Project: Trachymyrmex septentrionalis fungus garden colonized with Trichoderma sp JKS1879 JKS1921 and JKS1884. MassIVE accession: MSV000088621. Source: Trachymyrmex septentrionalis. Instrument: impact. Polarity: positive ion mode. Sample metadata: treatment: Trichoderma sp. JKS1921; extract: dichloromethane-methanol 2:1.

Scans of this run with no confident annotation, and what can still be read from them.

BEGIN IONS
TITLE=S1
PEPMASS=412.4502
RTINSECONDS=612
158.192 3
212.240 3
226.243 3
240.266 5
254.285 3
282.315 73 C19H40N+ (C8H18O lost)
283.319 21
284.331 31 C19H42N+ (C8H16O lost)
285.333 12
292.968 3
300.326 100 C19H42NO+ (C8H16 lost)
301.328 19
302.339 2
310.343 7
312.365 10 C21H46N+ (C6H12O lost)
328.354 5
329.361 3
352.399 2
394.438 13
395.444 4
410.470 56
412.456 16 C27H58NO+ (precursor)
END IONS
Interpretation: Tentative composition C27H58NO+. This scan alone may not settle the call.

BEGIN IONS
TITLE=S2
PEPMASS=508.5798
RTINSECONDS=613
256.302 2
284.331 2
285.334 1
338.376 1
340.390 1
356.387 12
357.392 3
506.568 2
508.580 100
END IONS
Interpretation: Composition C35H74N+; not identified further. This scan alone may not settle the call.

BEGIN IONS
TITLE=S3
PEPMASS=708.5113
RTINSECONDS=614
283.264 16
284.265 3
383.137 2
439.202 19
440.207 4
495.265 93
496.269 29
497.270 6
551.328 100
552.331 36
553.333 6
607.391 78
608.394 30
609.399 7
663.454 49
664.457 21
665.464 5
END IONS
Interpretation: Candidate ion formulas, none certain: C37H75NO9P+ (91% of fragment height).

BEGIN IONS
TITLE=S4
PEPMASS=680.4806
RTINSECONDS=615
383.136 6
439.203 21 C26H32O4P+
440.206 9
441.207 3
495.264 100
496.269 26
497.278 4
551.328 87 C34H48O4P+ (C8H19N lost)
552.328 35
553.332 8
607.392 54 C38H56O4P+ (C4H11N lost)
608.392 23 C37H55NO4P+ (C5H12 lost)
609.399 5
663.456 23 C42H64O4P+ (NH3 lost)
664.450 12 C41H63NO4P+ (CH4 lost)
665.462 3
END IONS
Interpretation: Tentative composition C42H67NO4P+. Class: Organic phosphoric acids and derivatives.

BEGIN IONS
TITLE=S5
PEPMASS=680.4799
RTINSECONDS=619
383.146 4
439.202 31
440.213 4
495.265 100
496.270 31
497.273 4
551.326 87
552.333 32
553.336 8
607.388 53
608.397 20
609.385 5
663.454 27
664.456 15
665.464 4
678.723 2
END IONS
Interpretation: [M+NH4]+ of C42H63O4P, probably Tris(2,4-di-tert-butylphenyl)phosphate, CC(C)(C)c1ccc(OP(=O)(Oc2ccc(C(C)(C)C)cc2C(C)(C)C)Oc2ccc(C(C)(C)C)cc2C(C)(C)C)c(C(C)(C)C)c1.

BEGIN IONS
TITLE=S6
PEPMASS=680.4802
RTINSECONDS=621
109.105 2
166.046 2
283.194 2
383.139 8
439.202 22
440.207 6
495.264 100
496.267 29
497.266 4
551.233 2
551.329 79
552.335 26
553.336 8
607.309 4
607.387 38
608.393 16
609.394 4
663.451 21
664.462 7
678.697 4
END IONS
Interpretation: Tentative composition C42H67NO4P+.

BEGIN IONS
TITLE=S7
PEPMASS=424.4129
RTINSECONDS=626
101.064 4
147.119 3
154.128 4
245.032 3
254.281 4
267.124 4
272.302 3
283.319 3
324.358 3
336.366 8 C23H46N+ (C4H8O2 lost)
338.378 100 C23H48N+ (C4H6O2 lost)
339.375 32
340.391 4
352.395 4
353.386 4
364.395 4
368.394 4
376.009 3
382.402 20
408.421 4
422.446 11
424.411 10
END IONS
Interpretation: Tentative composition C27H54NO2+. This scan alone may not settle the call.

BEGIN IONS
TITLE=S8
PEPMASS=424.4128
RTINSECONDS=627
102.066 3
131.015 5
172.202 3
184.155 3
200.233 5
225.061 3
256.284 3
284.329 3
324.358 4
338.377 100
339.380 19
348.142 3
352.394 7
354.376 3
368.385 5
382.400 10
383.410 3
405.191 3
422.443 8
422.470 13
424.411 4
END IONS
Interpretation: Tentative composition C27H54NO2+. This scan alone may not settle the call.

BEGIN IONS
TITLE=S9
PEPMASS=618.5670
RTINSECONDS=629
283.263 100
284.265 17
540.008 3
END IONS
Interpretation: Candidate ion formulas, none certain: C36H76NO6+ (68% of fragment height).

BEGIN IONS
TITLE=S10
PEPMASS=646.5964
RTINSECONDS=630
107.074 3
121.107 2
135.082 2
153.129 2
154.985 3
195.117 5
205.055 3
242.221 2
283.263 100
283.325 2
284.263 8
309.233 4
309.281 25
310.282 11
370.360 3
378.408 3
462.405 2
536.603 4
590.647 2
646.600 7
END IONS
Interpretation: Candidate ion formulas, none certain: C38H80NO6+ (62% of fragment height). The first would be C38H76O6 as [M+NH4]+. Under C38H80NO6+: peaks explained: 309.281 C20H37O2+, 283.263 C18H35O2+.

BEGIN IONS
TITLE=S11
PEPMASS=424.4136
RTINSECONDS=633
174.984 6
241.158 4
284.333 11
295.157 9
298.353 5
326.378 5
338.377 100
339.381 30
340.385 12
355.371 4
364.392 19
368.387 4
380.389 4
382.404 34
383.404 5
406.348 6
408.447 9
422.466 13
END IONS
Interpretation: Tentative composition C27H54NO2+. This scan alone may not settle the call.

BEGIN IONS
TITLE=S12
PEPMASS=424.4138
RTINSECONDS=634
128.072 4 C6H10NO2+
146.119 4 C7H16NO2+
167.016 5
172.183 5
172.202 5
173.206 6
201.238 5
212.245 5
237.112 10
284.335 9
296.291 6
310.359 6
338.378 100 C23H48N+ (C4H6O2 lost)
339.377 23
356.384 4
364.395 6 C25H50N+ (C2H4O2 lost)
365.389 4
382.407 21 C25H52NO+ (C2H2O lost)
383.402 12
408.454 12
422.475 13
424.415 13 C27H54NO2+ (precursor)
END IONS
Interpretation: Tentative composition C27H54NO2+. This scan alone may not settle the call.

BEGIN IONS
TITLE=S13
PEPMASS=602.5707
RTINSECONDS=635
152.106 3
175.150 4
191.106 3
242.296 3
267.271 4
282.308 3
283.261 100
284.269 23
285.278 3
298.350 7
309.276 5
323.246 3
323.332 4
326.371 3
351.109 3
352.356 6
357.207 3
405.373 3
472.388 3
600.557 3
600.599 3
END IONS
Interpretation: Tentative composition C36H76NO5+. This scan alone may not settle the call.

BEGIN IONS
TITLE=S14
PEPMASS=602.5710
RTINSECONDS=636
111.125 2
133.096 4
137.130 2
267.268 4
283.265 100 C18H35O2+
284.268 19
285.273 2
298.308 3
309.279 11 C20H37O2+
312.344 2
323.326 5
340.397 3
377.197 2
600.631 2
END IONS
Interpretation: Likely formula C36H72O5 ([M+NH4]+, ion C36H76NO5+). This scan alone may not settle the call.
Candidates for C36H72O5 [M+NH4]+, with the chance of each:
0.35 2-[2-(2-tetradecoxyethoxy)ethoxy]ethyl hexadecanoate, CCCCCCCCCCCCCCCC(=O)OCCOCCOCCOCCCCCCCCCCCCCC
0.11 9,10-dihydroxyoctadecyl 12-hydroxyoctadecanoate, CCCCCCCCC(O)C(O)CCCCCCCCOC(=O)CCCCCCCCCCC(O)CCCCCC
0.54 other

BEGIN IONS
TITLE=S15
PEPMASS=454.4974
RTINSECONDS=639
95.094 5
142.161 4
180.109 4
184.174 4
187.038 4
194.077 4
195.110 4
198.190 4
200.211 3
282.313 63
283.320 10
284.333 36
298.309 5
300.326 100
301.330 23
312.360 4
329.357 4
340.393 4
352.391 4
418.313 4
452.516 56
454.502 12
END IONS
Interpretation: Tentative composition C30H64NO+. This scan alone may not settle the call.

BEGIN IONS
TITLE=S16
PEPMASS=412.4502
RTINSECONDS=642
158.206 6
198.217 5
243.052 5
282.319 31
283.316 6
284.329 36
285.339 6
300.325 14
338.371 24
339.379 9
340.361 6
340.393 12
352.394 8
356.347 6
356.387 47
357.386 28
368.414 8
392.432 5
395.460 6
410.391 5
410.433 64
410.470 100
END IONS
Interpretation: Tentative composition C27H58NO+. This scan alone may not settle the call.

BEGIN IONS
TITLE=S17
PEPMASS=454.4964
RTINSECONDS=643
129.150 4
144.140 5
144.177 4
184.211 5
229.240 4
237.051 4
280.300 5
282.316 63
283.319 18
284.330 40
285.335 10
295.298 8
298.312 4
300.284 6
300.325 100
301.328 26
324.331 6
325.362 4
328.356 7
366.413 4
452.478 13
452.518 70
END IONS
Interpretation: Tentative composition C30H64NO+. This scan alone may not settle the call.

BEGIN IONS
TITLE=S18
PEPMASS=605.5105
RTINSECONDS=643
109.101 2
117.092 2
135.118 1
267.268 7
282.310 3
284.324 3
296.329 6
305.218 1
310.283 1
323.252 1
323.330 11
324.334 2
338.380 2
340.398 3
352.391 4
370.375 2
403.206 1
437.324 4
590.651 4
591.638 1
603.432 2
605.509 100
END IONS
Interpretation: Small ions: 135.118 C10H15+, 117.092 C6H13O2+, 109.101 C8H13+.

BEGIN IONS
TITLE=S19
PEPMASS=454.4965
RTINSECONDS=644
131.074 4
145.144 6
184.208 4 C12H26N+
282.316 78 C19H40N+ (C11H24O lost)
283.322 24
284.328 51
285.321 9
295.303 8
298.310 5
300.327 100 C19H42NO+ (C11H22 lost)
301.333 23
302.333 4
328.358 6 C21H46NO+ (C9H18 lost)
339.407 4
407.245 5
410.439 4
452.473 11
452.518 51
454.497 17 C30H64NO+ (precursor)
END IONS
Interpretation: Tentative composition C30H64NO+. This scan alone may not settle the call.

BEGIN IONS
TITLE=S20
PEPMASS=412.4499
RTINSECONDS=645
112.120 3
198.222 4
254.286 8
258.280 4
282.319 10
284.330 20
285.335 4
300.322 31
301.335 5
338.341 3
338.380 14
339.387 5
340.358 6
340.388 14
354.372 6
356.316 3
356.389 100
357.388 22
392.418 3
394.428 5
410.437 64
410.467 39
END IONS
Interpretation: Tentative composition C27H58NO+. This scan alone may not settle the call.

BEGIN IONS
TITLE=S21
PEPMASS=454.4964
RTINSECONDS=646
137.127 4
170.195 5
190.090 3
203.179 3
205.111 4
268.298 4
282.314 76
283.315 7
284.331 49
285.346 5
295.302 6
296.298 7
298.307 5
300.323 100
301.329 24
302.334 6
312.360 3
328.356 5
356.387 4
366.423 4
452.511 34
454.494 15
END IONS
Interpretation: Tentative composition C30H64NO+. This scan alone may not settle the call. Some main peaks are unassigned, so the spectrum may be mixed.

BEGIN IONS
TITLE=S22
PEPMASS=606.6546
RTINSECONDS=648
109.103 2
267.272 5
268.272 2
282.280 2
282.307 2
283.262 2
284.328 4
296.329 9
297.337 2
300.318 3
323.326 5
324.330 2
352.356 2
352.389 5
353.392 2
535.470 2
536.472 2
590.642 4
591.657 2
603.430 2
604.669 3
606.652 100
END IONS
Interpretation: Small ions: 109.103 C8H13+.
